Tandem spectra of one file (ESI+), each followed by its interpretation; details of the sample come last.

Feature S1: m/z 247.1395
(70.0652 100) C4H8N+ loss of C5H11N3O4
(144.9932 82)
(247.1396 77) C9H19N4O4+ (precursor)
(188.0912 61) C8H14NO4+ loss of CH5N3
(116.0707 59) C5H10NO2+ loss of C4H9N3O2
(175.1188 49) C6H15N4O2+ loss of C3H4O2
(86.0958 31) C5H12N+ loss of C4H7N3O4
(190.0507 28)
(64.8976 26)
What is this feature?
Best ion formula, uncertain: C9H19N4O4+. A better scan would help confirm this. (p = 0.87) The spectrum may be mixed. Eluted at 9.0 min. Collision energy 50.

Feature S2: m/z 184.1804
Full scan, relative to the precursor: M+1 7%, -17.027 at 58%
(72.0809 100) C4H10N+ loss of C6H12N2
(113.1071 78) C6H13N2+ loss of C4H9N
(96.0808 52) C6H10N+ loss of C4H12N2
(51.9520 25)
Identity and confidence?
Ion C10H22N3+, likely [M+H]+ of C10H21N3; structure open. (p = 0.79). Eluted at 9.0 min. Collision energy 50.
Possible structures for C10H21N3 [M+H]+ (probability): 15% N'-(3,4,5,6-tetrahydro-2H-azepin-7-yl)butane-1,4-diamine, NCCCCNC1=NCCCCC1; 85% something else

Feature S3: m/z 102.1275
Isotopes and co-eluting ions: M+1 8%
(102.1276 100) C6H16N+ (precursor)
(74.0964 15) C4H12N+ loss of C2H4
(46.0650 8) C2H8N+ loss of C4H8
(58.0651 6) C3H8N+ loss of C3H8
Annotation?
Likely Triethylamine, CCN(CC)CC (C6H15N, [M+H]+). Class: Organonitrogen compounds. (p = 0.71). Eluted at 9.0 min. Collision energy 50.
Possible structures for C6H15N [M+H]+ (probability): 71% Triethylamine, CCN(CC)CC; 29% something else

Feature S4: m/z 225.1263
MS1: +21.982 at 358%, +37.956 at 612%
(58.0652 100) C3H8N+ loss of C5H13NO3S
(168.0686 88) C5H14NO3S+ loss of C3H7N
(225.1275 73) C8H21N2O3S+ (precursor)
(63.0690 42)
What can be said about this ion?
Ion C8H21N2O3S+, likely [M+H]+ of C8H20N2O3S; structure open. (p = 0.80). Eluted at 9.0 min. Collision energy 50.

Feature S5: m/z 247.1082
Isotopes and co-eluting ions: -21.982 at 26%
(70.0651 100) C4H8N+ loss of C4H12NNaO3S
(144.9930 66) C3H6NaO3S+ loss of C5H14N2
(247.1091 57) C8H20N2NaO3S+ (precursor)
(175.1186 56)
(116.0711 48) C5H10NO2+ loss of C3H10NNaOS
(188.0908 35)
(74.0237 34) C2H4NO2+ loss of C6H16NNaOS
(86.0965 33) C5H12N+ loss of C3H8NNaO3S
(115.0871 31) C5H11N2O+ loss of C3H9NaO2S
What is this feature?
Ion C8H20N2NaO3S+, likely [M+Na]+ of C8H20N2O3S; structure open. Another ion of the same compound would help confirm this. (p = 0.76). Eluted at 9.0 min. Collision energy 50.

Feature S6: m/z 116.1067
(70.0650 100) C4H8N+ loss of C2H6O
(72.0808 23) C4H10N+ loss of C2H4O
(116.1075 7) C6H14NO+ (precursor)
(44.0495 6) C2H6N+ loss of C4H8O
(98.0965 5) C6H12N+ loss of H2O
(73.0842 5)
(106.9274 4)
(45.9701 4)
Best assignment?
Composition C6H14NO+; not identified further. A better scan would help confirm this. (p = 0.98) The spectrum may be mixed. Eluted at 9.0 min. Collision energy 50.

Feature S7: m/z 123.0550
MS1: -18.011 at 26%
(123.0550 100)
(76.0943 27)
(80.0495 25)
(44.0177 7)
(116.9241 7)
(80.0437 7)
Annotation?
Best ion formula, uncertain: C6H7N2O+. Eluted at 9.0 min. Collision energy 50.

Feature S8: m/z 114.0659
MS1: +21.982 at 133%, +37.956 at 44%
(114.0659 100) C4H8N3O+ (precursor)
(44.0494 99) C2H6N+ loss of C2H2N2O
(72.0806 17)
(86.0710 10) C3H8N3+ loss of CO
(86.0600 6)
(43.0178 6) C2H3O+ loss of C2H5N3
(58.0651 5) C3H8N+ loss of CN2O
(70.0650 3)
What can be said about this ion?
Likely Creatinine, CN1CC(=O)NC1=N (C4H7N3O, [M+H]+). Class: Carboxylic acids and derivatives. (p = 0.87). Eluted at 9.0 min. Collision energy 50.
Possible structures for C4H7N3O [M+H]+ (probability): 87% Creatinine, CN1CC(=O)NC1=N; 13% something else

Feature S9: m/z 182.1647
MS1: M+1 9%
(139.1232 100) C8H15N2+ loss of C2H5N
(70.0650 38) C4H8N+ loss of C6H12N2
(177.1908 26)
(56.9315 25)
What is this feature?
Ion C10H20N3+, likely [M+H]+ of C10H19N3; structure open. (p = 0.80). Eluted at 9.0 min. Collision energy 50.

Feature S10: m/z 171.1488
(46.0652 100) C2H8N+ loss of C7H11NO
(72.0444 84) C3H6NO+ loss of C6H13N
(89.0708 63) C3H9N2O+ loss of C6H10
(171.1484 48) C9H19N2O+ (precursor)
(64.9234 28)
Best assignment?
Ion C9H19N2O+, likely [M+H]+ of C9H18N2O; structure open. Class: Organic carbonic acids and derivatives. (p = 0.89) The spectrum may be mixed. Eluted at 9.0 min. Collision energy 50.
Possible structures for C9H18N2O [M+H]+ (probability): 15% 1-Cyclohexyl-3-ethylurea, CCNC(=O)NC1CCCCC1; 6% 3-Cyclohexyl-1,1-dimethylurea, CN(C)C(=O)NC1CCCCC1; 79% something else

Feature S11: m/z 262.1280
(85.0284 100) C4H5O2+ loss of C7H15NO4
(134.1455 33)
(110.8494 28)
(68.8936 27)
Annotation?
Best ion formula, uncertain: C11H20NO6+. (p = 0.89). Eluted at 9.0 min. Collision energy 50.

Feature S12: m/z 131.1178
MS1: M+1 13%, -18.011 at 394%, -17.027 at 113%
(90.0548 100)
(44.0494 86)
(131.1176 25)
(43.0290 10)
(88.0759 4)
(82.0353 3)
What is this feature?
Composition C6H15N2O+; not identified further. Eluted at 9.1 min. Collision energy 50.

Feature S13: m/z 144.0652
(72.0806 100) C4H10N+ loss of C2O3
(144.0654 82) C6H10NO3+ (precursor)
(98.0600 39) C5H8NO+ loss of CH2O2
(126.0561 33)
(47.9757 22)
(104.9183 18)
(45.9178 17)
Annotation?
Ion C6H10NO3+, likely [M+H]+ of C6H9NO3; structure open. (p = 0.74) The spectrum may be mixed. Eluted at 9.1 min. Collision energy 50.
Possible structures for C6H9NO3 [M+H]+ (probability): 16% Trimethadione, CN1C(=O)OC(C)(C)C1=O; 4% 5,6-dimethylmorpholine-2,3-dione, CC1NC(=O)C(=O)OC1C; 80% something else

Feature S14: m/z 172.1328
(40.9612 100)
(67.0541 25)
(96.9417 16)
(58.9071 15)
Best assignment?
Composition C9H18NO2+; not identified further. Some main peaks are unassigned, so the spectrum may be mixed. The spectrum may be mixed. Eluted at 9.1 min. Collision energy 50.

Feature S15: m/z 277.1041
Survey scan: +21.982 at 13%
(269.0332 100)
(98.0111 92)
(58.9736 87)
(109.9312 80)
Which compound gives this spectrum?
Composition C10H22KO6+; not identified further. Another ion of the same compound would help confirm this. Some main peaks are unassigned, so the spectrum may be mixed. Eluted at 9.1 min. Collision energy 50.

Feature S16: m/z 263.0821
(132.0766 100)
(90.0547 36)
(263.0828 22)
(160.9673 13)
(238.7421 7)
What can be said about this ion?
Best ion formula, uncertain: C8H20KN2O3S+. Another ion of the same compound would help confirm this. The spectrum may be mixed. Eluted at 9.1 min. Collision energy 50.

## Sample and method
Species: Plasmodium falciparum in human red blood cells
Instrument: Thermo Orbitrap Exploris 240
Run details: health: infected; material: red blood cells; time: 8 h; strain: PfD7-GFP; treatment: vehicle (DMSO); chromatography: HILIC; Atlantis Premier BEH Z-HILIC (100 x 2.1mm, 1.7um)
Title: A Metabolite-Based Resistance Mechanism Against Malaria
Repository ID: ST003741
